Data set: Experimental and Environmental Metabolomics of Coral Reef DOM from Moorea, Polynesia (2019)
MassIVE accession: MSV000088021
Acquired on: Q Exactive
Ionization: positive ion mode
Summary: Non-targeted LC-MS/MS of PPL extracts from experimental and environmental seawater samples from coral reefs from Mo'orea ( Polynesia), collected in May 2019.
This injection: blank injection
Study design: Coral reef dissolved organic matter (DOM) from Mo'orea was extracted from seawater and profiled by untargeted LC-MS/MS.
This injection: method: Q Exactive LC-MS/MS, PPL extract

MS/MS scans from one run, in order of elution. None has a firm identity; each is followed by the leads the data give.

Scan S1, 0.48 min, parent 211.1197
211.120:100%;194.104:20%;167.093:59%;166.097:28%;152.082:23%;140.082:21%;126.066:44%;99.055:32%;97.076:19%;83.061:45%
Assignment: Precursor loses CH3NO to 166.097. Fragments with one fitting formula: 167.093 C7H11N4O+, 166.097 C8H12N3O+, 152.082 C7H10N3O+, 140.082 C6H10N3O+, 126.066 C5H8N3O+, 99.055 C4H7N2O+, 97.076 C5H9N2+, 83.061 C4H7N2+. No confident formula. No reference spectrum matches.

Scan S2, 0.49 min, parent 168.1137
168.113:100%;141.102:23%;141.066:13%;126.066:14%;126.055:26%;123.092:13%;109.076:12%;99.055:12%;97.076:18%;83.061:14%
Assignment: Composition C8H14N3O+; not identified further.
Assigned peaks: 168.113: C8H14N3O+ precursor | 141.102: C7H13N2O+ (loss of HCN) | 126.066: C5H8N3O+ (loss of C3H6) | 123.092: C7H11N2+ (loss of CH3NO) | 109.076: C6H9N2+ (loss of C2H5NO) | 99.055: C4H7N2O+ (loss of C4H7N) | 97.076: C5H9N2+ (loss of C3H5NO) | 83.061: C4H7N2+ (loss of C4H7NO)

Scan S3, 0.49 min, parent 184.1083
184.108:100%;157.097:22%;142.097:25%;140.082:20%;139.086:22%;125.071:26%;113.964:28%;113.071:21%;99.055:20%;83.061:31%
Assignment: Best ion formula, uncertain: C8H14N3O2+.
Assigned peaks: 184.108: C8H14N3O2+ precursor | 157.097: C7H13N2O2+ (loss of HCN) | 142.097: C6H12N3O+ (loss of C2H2O) | 140.082: C6H10N3O+ (loss of C2H4O) | 139.086: C7H11N2O+ (loss of CH3NO) | 125.071: C6H9N2O+ (loss of C2H5NO) | 113.071: C5H9N2O+ (loss of C3H5NO) | 99.055: C4H7N2O+ (loss of C4H7NO) | 83.061: C4H7N2+

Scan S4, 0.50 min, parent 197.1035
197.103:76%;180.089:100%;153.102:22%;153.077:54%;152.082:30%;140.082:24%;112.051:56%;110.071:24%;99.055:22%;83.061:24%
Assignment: Best ion formula, uncertain: C8H13N4O2+. The call may need more than this one scan.
Ranked candidates for C8H12N4O2 [M+H]+: N-acetyl-2-amino-3-(1H-imidazol-5-yl)propanamide, CC(=O)NC(=O)C(N)Cc1cnc[nH]1: 22% | 2-acetamido-3-(1H-imidazol-5-yl)propanamide, CC(=O)NC(Cc1cnc[nH]1)C(N)=O: 19% | none of these: 59%
Assigned peaks: 197.103: C8H13N4O2+ precursor | 153.077: C6H9N4O+ (loss of C2H4O) | 152.082: C7H10N3O+ (loss of CH3NO) | 140.082: C6H10N3O+ (loss of C2H3NO) | 112.051: C4H6N3O+ (loss of C4H7NO) | 110.071: C5H8N3+ (loss of C3H5NO2) | 99.055: C4H7N2O+ (loss of C4H6N2O) | 83.061: C4H7N2+

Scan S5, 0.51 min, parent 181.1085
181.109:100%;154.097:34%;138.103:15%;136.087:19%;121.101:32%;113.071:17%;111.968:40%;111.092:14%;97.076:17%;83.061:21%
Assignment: Best ion formula, uncertain: C8H13N4O+. The call may need more than this one scan.
Assigned peaks: 181.109: C8H13N4O+ precursor | 154.097: C7H12N3O+ (loss of HCN) | 138.103: C7H12N3+ (loss of HNCO) | 136.087: C7H10N3+ (loss of CH3NO) | 113.071: C5H9N2O+ (loss of C3H4N2) | 111.092: C6H11N2+ (loss of C2H2N2O) | 97.076: C5H9N2+ (loss of C3H4N2O) | 83.061: C4H7N2+ (loss of C4H6N2O)

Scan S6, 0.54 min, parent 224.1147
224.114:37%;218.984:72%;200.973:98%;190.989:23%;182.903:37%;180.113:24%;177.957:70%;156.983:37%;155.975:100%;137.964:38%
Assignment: No confident formula. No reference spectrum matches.

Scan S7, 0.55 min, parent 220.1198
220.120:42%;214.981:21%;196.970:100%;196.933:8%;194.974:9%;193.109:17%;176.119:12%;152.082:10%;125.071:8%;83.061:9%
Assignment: Precursor loses HCN to 193.109. Fragments with one fitting formula: 152.082 C7H10N3O+, 125.071 C6H9N2O+, 83.061 C4H7N2+. No confident formula. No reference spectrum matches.

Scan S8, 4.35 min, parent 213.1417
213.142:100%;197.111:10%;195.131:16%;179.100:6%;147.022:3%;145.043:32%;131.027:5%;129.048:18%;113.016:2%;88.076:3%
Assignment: Precursor loses H2O to 195.131. No confident formula. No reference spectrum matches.

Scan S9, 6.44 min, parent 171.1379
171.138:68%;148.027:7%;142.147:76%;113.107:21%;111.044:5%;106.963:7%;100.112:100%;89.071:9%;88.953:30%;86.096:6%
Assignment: C10H19O2+; most likely C10H18O2 as [M+H]+. No structure assigned. Some main peaks are unassigned, so the spectrum may be mixed.

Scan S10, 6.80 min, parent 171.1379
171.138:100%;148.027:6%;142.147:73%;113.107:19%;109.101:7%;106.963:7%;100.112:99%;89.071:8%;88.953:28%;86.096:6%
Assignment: C10H19O2+; most likely C10H18O2 as [M+H]+. No structure assigned. Some main peaks are unassigned, so the spectrum may be mixed.

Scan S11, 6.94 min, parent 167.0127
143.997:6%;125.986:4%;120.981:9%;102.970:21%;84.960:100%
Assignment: Likely inorganic or metal-containing ion.

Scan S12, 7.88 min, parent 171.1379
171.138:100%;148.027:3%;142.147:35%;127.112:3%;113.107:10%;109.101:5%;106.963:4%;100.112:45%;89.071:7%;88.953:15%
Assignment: C10H19O2+; most likely C10H18O2 as [M+H]+. No structure assigned.

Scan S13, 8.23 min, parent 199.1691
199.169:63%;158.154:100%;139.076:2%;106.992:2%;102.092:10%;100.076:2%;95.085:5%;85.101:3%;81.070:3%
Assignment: C12H23O2+; most likely C12H22O2 as [M+H]+. No structure assigned. Some main peaks are unassigned, so the spectrum may be mixed.

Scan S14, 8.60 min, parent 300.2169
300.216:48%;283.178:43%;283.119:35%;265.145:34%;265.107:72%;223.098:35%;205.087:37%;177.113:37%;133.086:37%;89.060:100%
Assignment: Best ion formula, uncertain: C16H30NO4+.

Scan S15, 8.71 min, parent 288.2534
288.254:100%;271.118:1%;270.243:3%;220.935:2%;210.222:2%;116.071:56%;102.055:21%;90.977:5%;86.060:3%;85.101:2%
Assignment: [M+H]+ of C16H33NO3; probably 2-(dodecylamino)-3-hydroxybutanoic acid, CCCCCCCCCCCCNC(C(=O)O)C(C)O or a near isomer.
Ranked candidates for C16H33NO3 [M+H]+: 2-(dodecylamino)-3-hydroxybutanoic acid, CCCCCCCCCCCCNC(C(=O)O)C(C)O: 35% | 3-[2-hydroxydodecyl(methyl)amino]propanoic acid, CCCCCCCCCCC(O)CN(C)CCC(=O)O: 6% | none of these: 59%
Assigned peaks: 288.254: C16H34NO3+ precursor | 270.243: C16H32NO2+ (loss of H2O) | 210.222: C14H28N+ (loss of C2H6O3) | 116.071: C5H10NO2+ | 102.055: C4H8NO2+ | 86.060: C4H8NO+
